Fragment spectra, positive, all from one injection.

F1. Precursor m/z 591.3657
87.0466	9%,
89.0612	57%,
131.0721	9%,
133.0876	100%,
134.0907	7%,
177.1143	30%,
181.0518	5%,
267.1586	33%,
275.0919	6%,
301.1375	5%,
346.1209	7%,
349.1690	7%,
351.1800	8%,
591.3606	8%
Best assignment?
[M+H]+ of C26H54O14, probably HO-PEG13-OH, OCCOCCOCCOCCOCCOCCOCCOCCOCCOCCOCCOCCOCCO. A better scan would help confirm this. Estimated probability 0.78. Observed at 3.4 min.
Chance of each structure for C26H54O14 [M+H]+: HO-PEG13-OH, OCCOCCOCCOCCOCCOCCOCCOCCOCCOCCOCCOCCOCCO: 0.78 | none of these: 0.22
Peaks: m/z 591.3606 C26H55O14+ (precursor) | m/z 275.0919 C15H15O5+ | m/z 267.1586 C15H23O4+ | m/z 181.0518 C9H9O4+ | m/z 177.1143 C8H17O4+ from *CCOCCOCCOCCO | m/z 133.0876 C6H13O3+ from *CCOCCOCCO | m/z 131.0721 C6H11O3+ | m/z 89.0612 C4H9O2+ from *CCOCCO

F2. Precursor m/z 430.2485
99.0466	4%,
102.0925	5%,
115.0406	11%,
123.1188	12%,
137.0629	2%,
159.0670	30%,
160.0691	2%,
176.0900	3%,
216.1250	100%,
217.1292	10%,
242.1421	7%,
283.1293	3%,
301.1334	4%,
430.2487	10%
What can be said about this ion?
[M+H]+ of C21H35NO8, probably COC(=O)CCC(=O)OCCN1C(C)(C)CC(OC(=O)CCC(=O)OC)CC1(C)C. Likely class: Carboxylic acids and derivatives. Estimated probability 0.78. Observed at 3.4 min.
Chance of each structure for C21H35NO8 [M+H]+: COC(=O)CCC(=O)OCCN1C(C)(C)CC(OC(=O)CCC(=O)OC)CC1(C)C: 0.78 | none of these: 0.22
Peaks: m/z 430.2487 C21H36NO8+ (precursor) | m/z 216.1250 C10H18NO4+ | m/z 159.0670 C7H11O4+ from *CCOC(=O)CCC(=O)OC | m/z 123.1188 C9H15+ | m/z 115.0406 C5H7O3+ from *C(=O)CCC(=O)OC | m/z 102.0925 C5H12NO+

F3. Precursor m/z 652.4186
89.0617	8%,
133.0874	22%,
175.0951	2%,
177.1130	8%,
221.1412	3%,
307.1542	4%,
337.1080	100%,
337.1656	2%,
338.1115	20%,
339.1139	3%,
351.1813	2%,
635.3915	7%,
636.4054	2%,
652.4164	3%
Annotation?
Ion formula probably C28H62NO15+. Observed at 3.5 min.

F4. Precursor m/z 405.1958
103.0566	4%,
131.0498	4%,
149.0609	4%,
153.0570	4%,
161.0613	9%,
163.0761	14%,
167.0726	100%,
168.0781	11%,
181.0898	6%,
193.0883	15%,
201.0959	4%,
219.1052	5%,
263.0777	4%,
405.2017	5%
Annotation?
The ion is C22H29O7+. A better scan would help confirm this. Some main peaks are unassigned, so the spectrum may be mixed. Observed at 3.5 min.

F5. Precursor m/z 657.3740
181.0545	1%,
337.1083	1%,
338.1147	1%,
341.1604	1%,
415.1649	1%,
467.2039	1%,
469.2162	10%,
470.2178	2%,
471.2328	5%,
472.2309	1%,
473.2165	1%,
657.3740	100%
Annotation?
Ion formula probably C28H58NaO15+. This ion alone may not settle the call. Observed at 3.5 min.

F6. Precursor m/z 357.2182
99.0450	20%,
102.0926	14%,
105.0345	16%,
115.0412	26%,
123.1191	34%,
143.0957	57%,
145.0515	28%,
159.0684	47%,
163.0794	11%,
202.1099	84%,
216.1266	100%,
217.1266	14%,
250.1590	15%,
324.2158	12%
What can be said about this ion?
Likely magnesium adduct ion: MgC17H34N2O2Cl+. Estimated probability 0.51. Observed at 3.5 min.

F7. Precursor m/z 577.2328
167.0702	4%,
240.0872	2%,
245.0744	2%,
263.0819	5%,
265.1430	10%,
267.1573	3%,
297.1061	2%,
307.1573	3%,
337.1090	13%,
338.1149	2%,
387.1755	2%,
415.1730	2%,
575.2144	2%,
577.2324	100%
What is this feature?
Likely formula C27H38O12 ([M+Na]+, ion C27H38NaO12+). This ion alone may not settle the call. Estimated probability 0.84. Observed at 3.5 min.
Peaks: m/z 577.2324 C27H38NaO12+ (precursor) | m/z 415.1730 C21H28NaO7+ | m/z 387.1755 C20H28NaO6+ | m/z 307.1573 C17H23O5+ | m/z 167.0702 C9H11O3+

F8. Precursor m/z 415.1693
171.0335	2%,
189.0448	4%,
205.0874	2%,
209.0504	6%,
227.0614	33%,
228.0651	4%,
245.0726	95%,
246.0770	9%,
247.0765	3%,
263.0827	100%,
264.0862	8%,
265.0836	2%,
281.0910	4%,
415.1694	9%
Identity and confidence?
Tentative formulas, best first: C22H27N2O4S+ (score 0.48, explains 98%). Observed at 3.5 min.

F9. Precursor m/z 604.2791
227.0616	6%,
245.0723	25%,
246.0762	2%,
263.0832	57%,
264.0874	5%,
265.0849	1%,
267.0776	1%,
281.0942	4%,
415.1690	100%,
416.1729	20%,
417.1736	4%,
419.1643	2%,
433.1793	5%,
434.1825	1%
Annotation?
Likely formula C30H39N5O7 ([M+Na]+, ion C30H39N5NaO7+). This ion alone may not settle the call. Estimated probability 0.73. Observed at 3.5 min.

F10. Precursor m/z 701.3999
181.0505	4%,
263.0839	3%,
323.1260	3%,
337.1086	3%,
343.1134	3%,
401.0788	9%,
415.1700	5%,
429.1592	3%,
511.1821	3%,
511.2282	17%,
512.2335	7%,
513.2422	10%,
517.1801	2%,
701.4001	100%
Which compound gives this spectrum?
Ion formula probably C30H62NaO16+. This ion alone may not settle the call. Observed at 3.6 min.

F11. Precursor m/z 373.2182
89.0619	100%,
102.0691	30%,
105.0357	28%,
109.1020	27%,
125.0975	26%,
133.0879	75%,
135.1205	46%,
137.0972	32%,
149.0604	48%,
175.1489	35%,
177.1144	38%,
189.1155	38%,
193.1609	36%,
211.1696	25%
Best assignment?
Ion formula probably C19H33O7+. A better scan would help confirm this. Estimated probability 0.86. Observed at 3.6 min.
Peaks: m/z 211.1696 C13H23O2+ | m/z 193.1609 C13H21O+ | m/z 177.1144 C8H17O4+ | m/z 175.1489 C13H19+ | m/z 149.0604 C9H9O2+ | m/z 137.0972 C9H13O+ | m/z 133.0879 C6H13O3+ | m/z 125.0975 C8H13O+ | m/z 109.1020 C8H13+

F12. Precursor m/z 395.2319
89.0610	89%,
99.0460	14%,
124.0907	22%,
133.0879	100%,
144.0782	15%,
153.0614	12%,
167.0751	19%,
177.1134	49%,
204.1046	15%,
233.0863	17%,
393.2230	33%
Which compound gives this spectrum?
Small ions: 99.0460 C5H7O2+, 89.0610 C4H9O2+. Often a marker: 89.0610 (polyethylene glycol unit); isomers are possible. Observed at 3.7 min.

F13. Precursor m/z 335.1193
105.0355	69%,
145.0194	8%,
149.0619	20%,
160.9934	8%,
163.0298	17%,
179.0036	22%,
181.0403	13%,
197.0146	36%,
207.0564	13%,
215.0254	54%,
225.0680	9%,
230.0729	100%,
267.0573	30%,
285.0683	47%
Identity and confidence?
Mass differences fit C5H8 to 267.0573. Tentative formulas, best first: C15H19N4O3S+ (score 0.11, explains 97%). Observed at 3.7 min.

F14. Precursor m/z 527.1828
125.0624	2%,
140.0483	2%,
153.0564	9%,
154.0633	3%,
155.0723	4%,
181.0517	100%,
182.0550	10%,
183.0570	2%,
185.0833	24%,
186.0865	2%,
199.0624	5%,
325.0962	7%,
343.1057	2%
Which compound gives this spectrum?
Tentatively COc1cc(C(=O)OCC2OC(Oc3cc(OC)c(OC)c(OC)c3)C(O)C(O)C2O)cc(OC)c1O or a related isomer (C24H30O13, [M+H]+). Likely class: Tannins. Estimated probability 0.53. Observed at 3.7 min.
Chance of each structure for C24H30O13 [M+H]+: COc1cc(C(=O)OCC2OC(Oc3cc(OC)c(OC)c(OC)c3)C(O)C(O)C2O)cc(OC)c1O: 0.12 | COc1cc(OC)c(OC2OC(COC(=O)c3cc(OC)c(O)c(OC)c3)C(O)C(O)C2O)c(OC)c1 (in silico): 0.04 | none of these: 0.84
Peaks: m/z 325.0962 C15H17O8+ | m/z 199.0624 C9H11O5+ | m/z 185.0833 C9H13O4+ | m/z 181.0517 C9H9O4+ | m/z 153.0564 C8H9O3+

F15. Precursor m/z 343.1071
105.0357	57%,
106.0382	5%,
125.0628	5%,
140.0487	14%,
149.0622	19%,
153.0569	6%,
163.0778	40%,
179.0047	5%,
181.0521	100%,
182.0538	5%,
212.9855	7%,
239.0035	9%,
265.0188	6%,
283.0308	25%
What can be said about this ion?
Ion formula probably C15H19O9+. This spectrum alone may not be enough to confirm it. Some main peaks are unassigned, so the spectrum may be mixed. Observed at 3.7 min.

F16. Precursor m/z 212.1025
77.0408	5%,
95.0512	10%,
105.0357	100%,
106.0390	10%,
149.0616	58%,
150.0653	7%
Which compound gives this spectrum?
Ion formula probably C11H15O4+. What was isolated is the M+1 isotope of that ion. Observed at 3.7 min.

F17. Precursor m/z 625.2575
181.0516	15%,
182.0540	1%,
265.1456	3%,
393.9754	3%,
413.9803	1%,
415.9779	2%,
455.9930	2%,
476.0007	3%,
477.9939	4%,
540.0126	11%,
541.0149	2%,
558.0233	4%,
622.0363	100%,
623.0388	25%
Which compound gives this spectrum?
Ion formula probably C30H41O14+. A better scan would help confirm this. Some main peaks are unassigned, so the spectrum may be mixed. Observed at 3.8 min.

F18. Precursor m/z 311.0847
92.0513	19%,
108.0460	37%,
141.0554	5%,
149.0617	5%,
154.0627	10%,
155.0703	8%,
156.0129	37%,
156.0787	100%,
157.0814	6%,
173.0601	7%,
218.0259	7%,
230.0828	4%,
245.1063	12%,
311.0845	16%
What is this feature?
Tentatively Sulfadimethoxine, COc1cc(NS(=O)(=O)c2ccc(N)cc2)nc(OC)n1 or a related isomer (C12H14N4O4S, [M+H]+). A better scan would help confirm this. Estimated probability 0.53. Observed at 3.9 min.
Chance of each structure for C12H14N4O4S [M+H]+: Sulfadimethoxine, COc1cc(NS(=O)(=O)c2ccc(N)cc2)nc(OC)n1: 0.20 | Sulfadoxine, COc1ncnc(NS(=O)(=O)c2ccc(N)cc2)c1OC: 0.06 | none of these: 0.74
Peaks: m/z 311.0845 C12H15N4O4S+ (precursor) | m/z 245.1063 C12H13N4O2+ loss of H2O2S | m/z 156.0129 C6H6NO2S+ | m/z 155.0703 C8H11O3+ | m/z 141.0554 C7H9O3+ | m/z 108.0460 C6H6NO+

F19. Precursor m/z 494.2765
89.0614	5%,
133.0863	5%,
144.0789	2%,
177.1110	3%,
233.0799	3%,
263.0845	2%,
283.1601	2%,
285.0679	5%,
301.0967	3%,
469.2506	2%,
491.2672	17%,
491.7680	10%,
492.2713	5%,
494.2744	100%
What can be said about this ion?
Ion formula probably C24H41NNaO8+. This ion alone may not settle the call. Observed at 3.9 min.

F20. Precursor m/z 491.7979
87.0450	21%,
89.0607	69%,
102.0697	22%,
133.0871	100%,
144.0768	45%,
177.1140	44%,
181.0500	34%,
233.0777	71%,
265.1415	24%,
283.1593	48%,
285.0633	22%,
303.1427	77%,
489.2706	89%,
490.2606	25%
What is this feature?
Small ions: 89.0607 C4H9O2+, 87.0450 C4H7O2+. Often a marker: 89.0607 (polyethylene glycol unit); isomers are possible. Observed at 3.9 min.

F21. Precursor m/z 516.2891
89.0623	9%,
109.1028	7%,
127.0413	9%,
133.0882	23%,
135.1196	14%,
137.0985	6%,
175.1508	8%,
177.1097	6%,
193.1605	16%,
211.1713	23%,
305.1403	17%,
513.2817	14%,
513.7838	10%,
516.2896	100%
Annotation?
Small ions: 109.1028 C8H13+. Observed at 3.9 min.

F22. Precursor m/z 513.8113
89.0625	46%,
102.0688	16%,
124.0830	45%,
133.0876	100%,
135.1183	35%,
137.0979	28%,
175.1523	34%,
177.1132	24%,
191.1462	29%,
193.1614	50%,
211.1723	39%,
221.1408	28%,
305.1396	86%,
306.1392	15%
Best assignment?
Small ions: 135.1183 C10H15+. Observed at 3.9 min.

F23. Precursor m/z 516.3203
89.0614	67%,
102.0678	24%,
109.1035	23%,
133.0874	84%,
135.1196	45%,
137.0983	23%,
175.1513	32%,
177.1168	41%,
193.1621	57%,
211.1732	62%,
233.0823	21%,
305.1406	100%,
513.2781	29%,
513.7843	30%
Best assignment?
Ion formula probably C26H46NO9+. A better scan would help confirm this. Observed at 3.9 min.

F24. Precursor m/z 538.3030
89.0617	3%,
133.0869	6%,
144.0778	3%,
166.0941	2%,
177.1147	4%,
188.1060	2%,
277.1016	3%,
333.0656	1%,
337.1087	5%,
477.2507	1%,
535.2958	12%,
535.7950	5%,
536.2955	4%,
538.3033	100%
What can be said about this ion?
Ion formula probably C26H45NNaO9+. This ion alone may not settle the call. Observed at 4.0 min.

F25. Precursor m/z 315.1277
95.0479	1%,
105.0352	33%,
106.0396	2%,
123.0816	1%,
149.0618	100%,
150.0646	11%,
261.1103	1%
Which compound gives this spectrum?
Likely Diethylene glycol dibenzoate, O=C(OCCOCCOC(=O)c1ccccc1)c1ccccc1 or a close isomer (C18H18O5, [M+H]+). Estimated probability 0.89. Observed at 4.0 min.
Chance of each structure for C18H18O5 [M+H]+: Diethylene glycol dibenzoate, O=C(OCCOCCOC(=O)c1ccccc1)c1ccccc1: 0.48 | none of these: 0.52
Peaks: m/z 149.0618 C9H9O2+ | m/z 105.0352 C7H5O+

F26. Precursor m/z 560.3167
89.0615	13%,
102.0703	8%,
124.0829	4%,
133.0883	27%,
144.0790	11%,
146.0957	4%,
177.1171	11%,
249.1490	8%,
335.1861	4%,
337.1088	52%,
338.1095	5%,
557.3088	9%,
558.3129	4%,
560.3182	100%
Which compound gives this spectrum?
Ion formula probably C26H46N3O10+. This ion alone may not settle the call. Estimated probability 0.50. Observed at 4.0 min.
Peaks: m/z 335.1861 C19H27O5+ | m/z 249.1490 C15H21O3+ | m/z 146.0957 C10H12N+ | m/z 89.0615 C4H9O2+

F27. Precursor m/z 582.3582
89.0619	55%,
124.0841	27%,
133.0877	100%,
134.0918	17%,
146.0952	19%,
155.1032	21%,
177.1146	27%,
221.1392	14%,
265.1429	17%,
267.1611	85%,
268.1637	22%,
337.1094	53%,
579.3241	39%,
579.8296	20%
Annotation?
Ion formula probably C38H48NO4+. This ion alone may not settle the call. Estimated probability 0.64. Observed at 4.1 min.
Peaks: m/z 267.1611 C15H23O4+ | m/z 265.1429 C15H21O4+ | m/z 146.0952 C10H12N+

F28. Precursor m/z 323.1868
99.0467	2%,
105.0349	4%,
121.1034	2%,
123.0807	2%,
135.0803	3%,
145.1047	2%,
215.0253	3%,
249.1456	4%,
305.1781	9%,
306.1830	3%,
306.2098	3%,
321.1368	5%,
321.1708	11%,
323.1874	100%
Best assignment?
The ion is C16H28NaO5+. A better scan would help confirm this. Observed at 4.1 min.

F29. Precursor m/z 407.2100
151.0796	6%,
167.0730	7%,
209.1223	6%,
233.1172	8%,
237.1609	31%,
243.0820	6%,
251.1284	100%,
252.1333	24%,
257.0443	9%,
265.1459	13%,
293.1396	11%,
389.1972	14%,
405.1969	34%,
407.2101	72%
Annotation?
Ion formula probably C22H31O7+. A better scan would help confirm this. Estimated probability 0.82. Observed at 4.2 min.
Peaks: m/z 407.2101 C22H31O7+ (precursor) | m/z 389.1972 C22H29O6+ loss of H2O | m/z 293.1396 C16H21O5+ | m/z 265.1459 C15H21O4+ | m/z 251.1284 C14H19O4+ | m/z 233.1172 C14H17O3+

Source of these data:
Species: Homo sapiens
Instrument: maXis
Preparation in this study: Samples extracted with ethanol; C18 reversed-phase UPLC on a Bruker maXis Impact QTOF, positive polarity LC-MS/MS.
Material: skin swab
Clinical group: healthy late preterm infant
Method: C18 RP-UPLC maXis Impact positive mode
Tags: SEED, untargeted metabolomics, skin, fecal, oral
